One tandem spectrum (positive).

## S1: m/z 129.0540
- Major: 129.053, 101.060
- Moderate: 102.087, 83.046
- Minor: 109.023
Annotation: C6H9O3+; most likely C6H8O3 as [M+H]+. No structure assigned. Confidence 0.87. RT = 0.8 min.
Assigned peaks: 129.053: C6H9O3+ precursor; 101.060: C5H9O2+ (CO lost)
Possible structures for C6H8O3 [M+H]+ (probability): 2-(2,3-dihydro-1,4-dioxin-5-yl)acetaldehyde, O=CCC1=COCCO1, p=0.28; Sotolon, CC1=C(O)C(=O)OC1C, p=0.10; 3-ethenyl-1,4-dioxan-2-one, C=CC1OCCOC1=O, p=0.06; not listed, p=0.56

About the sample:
Species named by the depositors: Homo sapiens
Instrument: maXis
Run details: method: C18 reverse phase, positive ESI, maXis Impact HD; material: culture supernatant; setting: anaerobic; extract: SPE, 100% methanol elution; medium: reinforced clostridial medium; strain: Propionibacterium acnes HL030PA2
Study: HMP cultures full set
Keywords: bacteria, cultures, gut
MassIVE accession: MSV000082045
